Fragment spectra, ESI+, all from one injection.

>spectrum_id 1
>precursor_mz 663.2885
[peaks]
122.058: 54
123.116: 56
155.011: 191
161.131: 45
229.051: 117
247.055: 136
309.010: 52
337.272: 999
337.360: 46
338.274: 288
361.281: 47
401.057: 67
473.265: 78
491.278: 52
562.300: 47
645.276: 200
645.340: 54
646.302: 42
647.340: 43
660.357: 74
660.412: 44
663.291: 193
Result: Losses from the precursor: H2O to 645.276. Tentative formulas, best first: C34H42F3N2O8+ (score 0.74, explains 82%); C34H44N2NaO10+ (score 0.23, explains 82%). Top candidate: [M+H]+ of C34H41F3N2O8. Assuming C34H42F3N2O8+: main product ions: 645.276 C34H40F3N2O7+, 161.131 C12H17+, 123.116 C9H15+. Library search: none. tR 7.0 min.

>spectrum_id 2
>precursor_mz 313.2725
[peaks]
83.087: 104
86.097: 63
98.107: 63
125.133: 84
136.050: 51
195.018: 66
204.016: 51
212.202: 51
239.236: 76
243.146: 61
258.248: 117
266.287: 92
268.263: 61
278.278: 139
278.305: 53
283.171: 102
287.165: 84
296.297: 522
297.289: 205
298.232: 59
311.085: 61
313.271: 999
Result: Small ions: 125.133 C9H17+, 86.097 C5H12N+, 83.087 C6H11+. No formula scored well. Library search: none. tR 7.3 min.

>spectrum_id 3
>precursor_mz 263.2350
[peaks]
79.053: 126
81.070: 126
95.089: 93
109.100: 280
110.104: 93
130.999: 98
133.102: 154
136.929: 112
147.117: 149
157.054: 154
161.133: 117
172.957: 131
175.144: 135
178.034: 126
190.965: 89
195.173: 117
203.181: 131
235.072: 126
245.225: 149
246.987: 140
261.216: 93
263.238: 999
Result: Ion formula probably C18H31O+. tR 7.8 min.

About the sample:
Source: Mus musculus
Instrument: maXis
Strain: FVB
Material: feces
Time: 5 months
Method: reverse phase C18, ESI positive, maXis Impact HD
Health: NASH driven HCC, TGFbrko
Treatment: high-fat diet
Extract: ethanol-water (9:1)
Antibiotics: none
Title: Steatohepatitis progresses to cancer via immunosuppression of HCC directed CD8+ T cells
